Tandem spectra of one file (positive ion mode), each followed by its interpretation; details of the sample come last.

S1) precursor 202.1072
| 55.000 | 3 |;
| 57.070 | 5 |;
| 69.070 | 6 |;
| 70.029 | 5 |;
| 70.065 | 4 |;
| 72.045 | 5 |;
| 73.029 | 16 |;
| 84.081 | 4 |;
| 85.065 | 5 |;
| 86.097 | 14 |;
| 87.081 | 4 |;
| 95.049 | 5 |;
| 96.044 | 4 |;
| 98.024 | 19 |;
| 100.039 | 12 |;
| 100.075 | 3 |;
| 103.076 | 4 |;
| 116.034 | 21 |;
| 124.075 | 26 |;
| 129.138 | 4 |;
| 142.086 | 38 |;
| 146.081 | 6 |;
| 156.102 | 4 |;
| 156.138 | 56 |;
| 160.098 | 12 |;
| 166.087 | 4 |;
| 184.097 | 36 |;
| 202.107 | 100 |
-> Likely pantothenic acid, CC(C)(CO)C(O)C(=O)NCCC(=O)O (C9H17NO5, [M+H-H2O]+). Likely class: Organooxygen compounds. Confidence 0.88. RT 35 s.
Peak formulas, by exact mass: 57.070 C4H9+ loss of C5H7NO4; 69.070 C5H9+ loss of C4H7NO4; 70.029 C3H4NO+ loss of C6H12O3; 70.065 C4H8N+ loss of C5H8O4; 72.045 C3H6NO+ loss of C6H10O3; 73.029 C3H5O2+ loss of C6H11NO2; 84.081 C5H10N+ loss of C4H6O4; 85.065 C5H9O+ loss of C4H7NO3; 86.097 C5H12N+ loss of C4H4O4; 87.081 C5H11O+ loss of C4H5NO3; 95.049 C6H7O+ loss of C3H9NO3; 96.044 C5H6NO+ loss of C4H10O3; 98.024 C4H4NO2+ loss of C5H12O2; 100.039 C4H6NO2+ loss of C5H10O2; 100.075 C5H10NO+ loss of C4H6O3; 103.076 C5H11O2+ loss of C4H5NO2; 116.034 C4H6NO3+ loss of C5H10O; 124.075 C7H10NO+ loss of C2H6O3; 142.086 C7H12NO2+ loss of C2H4O2; 146.081 C6H12NO3+ loss of C3H4O; 156.102 C8H14NO2+ loss of CH2O2; 160.098 C7H14NO3+ loss of C2H2O; 166.087 C9H12NO2+ loss of 2 H2O; 184.097 C9H14NO3+ loss of H2O; 202.107 C9H16NO4+ precursor
Candidates for C9H17NO5 [M+H-H2O]+, with the chance of each: 88% pantothenic acid, CC(C)(CO)C(O)C(=O)NCCC(=O)O; 12% something else

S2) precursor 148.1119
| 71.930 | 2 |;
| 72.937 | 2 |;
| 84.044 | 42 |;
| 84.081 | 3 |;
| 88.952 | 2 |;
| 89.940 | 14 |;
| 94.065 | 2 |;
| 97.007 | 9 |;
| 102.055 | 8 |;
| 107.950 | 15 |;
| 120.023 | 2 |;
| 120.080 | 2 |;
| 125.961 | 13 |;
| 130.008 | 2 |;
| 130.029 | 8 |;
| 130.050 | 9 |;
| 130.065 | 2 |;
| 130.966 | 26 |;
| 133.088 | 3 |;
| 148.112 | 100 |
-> Best ion formula, uncertain: C10H14N+. Another ion of the same compound would help confirm this. Much of the strong signal is not assigned to this ion. RT 40 s.

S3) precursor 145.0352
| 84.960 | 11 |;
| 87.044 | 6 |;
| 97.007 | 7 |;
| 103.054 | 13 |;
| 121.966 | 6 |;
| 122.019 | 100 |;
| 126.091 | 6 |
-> Fragments with one fitting formula: 87.044 C4H7O2+. No formula scored well. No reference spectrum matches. RT 34 s.

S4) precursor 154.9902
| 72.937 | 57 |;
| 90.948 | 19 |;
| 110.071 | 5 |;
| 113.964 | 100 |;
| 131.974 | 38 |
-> Likely inorganic or metal-containing ion. Confidence 0.80. RT 32 s.

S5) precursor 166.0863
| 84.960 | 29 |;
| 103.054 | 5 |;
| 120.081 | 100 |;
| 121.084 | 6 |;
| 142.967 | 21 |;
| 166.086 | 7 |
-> Composition C9H12NO2+; not identified further. This scan alone may not settle the call. Confidence 0.92. RT 38 s.
Peak formulas, by exact mass: 103.054 C8H7+ loss of CH5NO2; 120.081 C8H10N+ loss of CH2O2; 166.086 C9H12NO2+ precursor
Candidates for C9H11NO2 [M+H]+, with the chance of each: 26% Phenylalanine, NC(Cc1ccccc1)C(=O)O; 74% something else

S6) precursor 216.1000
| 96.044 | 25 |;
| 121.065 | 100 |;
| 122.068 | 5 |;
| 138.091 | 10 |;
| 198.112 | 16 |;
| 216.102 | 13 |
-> C13H14NO2+; most likely C13H13NO2 as [M+H]+. No structure assigned. Confidence 0.86. RT 40 s.
Peak formulas, by exact mass: 96.044 C5H6NO+ loss of C8H8O; 121.065 C8H9O+ loss of C5H5NO; 216.102 C13H14NO2+ precursor

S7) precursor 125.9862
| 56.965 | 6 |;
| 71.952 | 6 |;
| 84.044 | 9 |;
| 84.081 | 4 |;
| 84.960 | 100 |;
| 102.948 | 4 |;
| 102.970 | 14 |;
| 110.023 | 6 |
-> Probably not a sample metabolite as such: calcium adduct ion, CaC3H4NO2+. Confidence 0.65. RT 34 s.

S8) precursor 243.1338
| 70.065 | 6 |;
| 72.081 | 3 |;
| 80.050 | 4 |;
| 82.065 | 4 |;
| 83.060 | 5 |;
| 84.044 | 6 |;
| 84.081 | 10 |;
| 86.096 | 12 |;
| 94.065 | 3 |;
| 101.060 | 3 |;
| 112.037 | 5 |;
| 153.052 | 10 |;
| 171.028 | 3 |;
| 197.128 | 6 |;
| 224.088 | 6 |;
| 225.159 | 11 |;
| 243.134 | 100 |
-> Best ion formula, uncertain: C11H19N2O4+. Confidence 0.74. RT 35 s.
Peak formulas, by exact mass: 70.065 C4H8N+ loss of C7H11NO4; 72.081 C4H10N+ loss of C7H9NO4; 80.050 C5H6N+ loss of C6H13NO4; 82.065 C5H8N+ loss of C6H11NO4; 83.060 C4H7N2+ loss of C7H12O4; 84.044 C4H6NO+ loss of C7H13NO3; 84.081 C5H10N+ loss of C6H9NO4; 86.096 C5H12N+ loss of C6H7NO4; 94.065 C6H8N+ loss of C5H11NO4; 101.060 C5H9O2+ loss of C6H10N2O2; 197.128 C10H17N2O2+ loss of CH2O2; 243.134 C11H19N2O4+ precursor
Candidates for C11H18N2O4 [M+H]+, with the chance of each: 8% Pyroglutamylleucine, CC(C)CC(NC(=O)C1CCC(=O)N1)C(=O)O; 4% 2-[(5-oxopyrrolidine-2-carbonyl)amino]hexanoic acid, CCCCC(NC(=O)C1CCC(=O)N1)C(=O)O; 88% something else

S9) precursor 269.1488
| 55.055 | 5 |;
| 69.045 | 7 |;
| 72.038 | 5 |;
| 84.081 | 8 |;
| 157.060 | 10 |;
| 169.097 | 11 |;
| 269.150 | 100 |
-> Best ion formula, uncertain: C13H21N2O4+. Another ion of the same compound would help confirm this. Confidence 0.80. RT 36 s.
Peak formulas, by exact mass: 55.055 C4H7+; 69.045 C3H5N2+; 84.081 C5H10N+ loss of C8H11NO4; 157.060 C6H9N2O3+ loss of C7H12O; 169.097 C8H13N2O2+ loss of C5H8O2; 269.150 C13H21N2O4+ precursor

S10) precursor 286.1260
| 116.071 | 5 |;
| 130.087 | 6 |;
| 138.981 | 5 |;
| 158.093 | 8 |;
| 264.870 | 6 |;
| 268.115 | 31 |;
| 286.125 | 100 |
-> C11H21NNaO6+; most likely C11H21NO6 as [M+Na]+. No structure assigned. This scan alone may not settle the call. Confidence 0.88. RT 39 s.
Peak formulas, by exact mass: 116.071 C5H10NO2+ loss of C6H11NaO4; 130.087 C6H12NO2+ loss of C5H9NaO4; 268.115 C11H19NNaO5+ loss of H2O; 286.125 C11H21NNaO6+ precursor

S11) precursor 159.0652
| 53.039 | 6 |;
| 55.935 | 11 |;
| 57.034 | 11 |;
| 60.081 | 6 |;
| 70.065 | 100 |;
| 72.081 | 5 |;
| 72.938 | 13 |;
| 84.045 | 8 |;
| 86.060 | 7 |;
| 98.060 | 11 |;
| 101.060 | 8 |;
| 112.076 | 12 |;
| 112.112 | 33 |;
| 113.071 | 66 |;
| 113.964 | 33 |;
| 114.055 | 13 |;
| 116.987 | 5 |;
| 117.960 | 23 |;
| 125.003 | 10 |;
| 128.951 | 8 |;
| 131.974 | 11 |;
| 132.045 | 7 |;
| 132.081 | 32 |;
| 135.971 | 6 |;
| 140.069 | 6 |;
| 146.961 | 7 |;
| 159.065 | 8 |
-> Fragments with one fitting formula: 114.055 C5H8NO2+, 113.071 C5H9N2O+, 101.060 C5H9O2+, 98.060 C5H8NO+, 86.060 C4H8NO+, 84.045 C4H6NO+, 57.034 C3H5O+, 53.039 C4H5+. No formula scored well. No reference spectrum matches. RT 32 s.

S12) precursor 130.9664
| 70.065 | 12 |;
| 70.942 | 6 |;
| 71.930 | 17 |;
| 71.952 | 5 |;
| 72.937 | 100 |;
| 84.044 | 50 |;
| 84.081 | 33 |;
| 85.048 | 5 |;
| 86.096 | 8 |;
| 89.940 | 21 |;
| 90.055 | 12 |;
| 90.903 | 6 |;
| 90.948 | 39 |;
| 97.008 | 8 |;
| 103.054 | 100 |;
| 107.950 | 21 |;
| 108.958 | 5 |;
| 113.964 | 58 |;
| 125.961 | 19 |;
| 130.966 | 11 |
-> Probably not a sample metabolite as such: iron adduct ion, FeC2H5NO2+. Confidence 0.97. RT 33 s.

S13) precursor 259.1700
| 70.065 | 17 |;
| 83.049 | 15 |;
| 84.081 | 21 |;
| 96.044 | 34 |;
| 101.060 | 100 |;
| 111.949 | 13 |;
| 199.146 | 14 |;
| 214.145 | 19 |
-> Fragments with one fitting formula: 101.060 C5H9O2+, 84.081 C5H10N+, 83.049 C5H7O+, 70.065 C4H8N+. No formula scored well. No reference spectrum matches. RT 36 s.

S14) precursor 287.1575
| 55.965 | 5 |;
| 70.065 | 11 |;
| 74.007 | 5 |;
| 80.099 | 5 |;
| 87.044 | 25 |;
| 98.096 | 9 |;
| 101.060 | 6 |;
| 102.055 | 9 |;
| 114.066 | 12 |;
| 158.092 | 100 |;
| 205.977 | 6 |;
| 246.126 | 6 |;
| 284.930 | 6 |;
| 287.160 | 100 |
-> Fragments with one fitting formula: 114.066 C4H8N3O+, 102.055 C4H8NO2+, 101.060 C5H9O2+, 98.096 C6H12N+, 87.044 C4H7O2+, 70.065 C4H8N+. No formula scored well. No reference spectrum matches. RT 34 s.

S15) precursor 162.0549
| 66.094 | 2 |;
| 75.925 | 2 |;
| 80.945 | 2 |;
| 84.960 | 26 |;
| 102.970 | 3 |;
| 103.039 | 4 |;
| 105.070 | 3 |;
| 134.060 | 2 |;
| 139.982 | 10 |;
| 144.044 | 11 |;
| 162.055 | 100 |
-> Composition C9H8NO2+; not identified further. RT 40 s.

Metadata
Source: Rattus
Mass spectrometer: Q Exactive
Preparation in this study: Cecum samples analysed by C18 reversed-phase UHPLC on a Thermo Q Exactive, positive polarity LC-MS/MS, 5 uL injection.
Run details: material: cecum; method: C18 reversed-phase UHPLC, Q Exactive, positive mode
Project: SEED - Rat Cecum
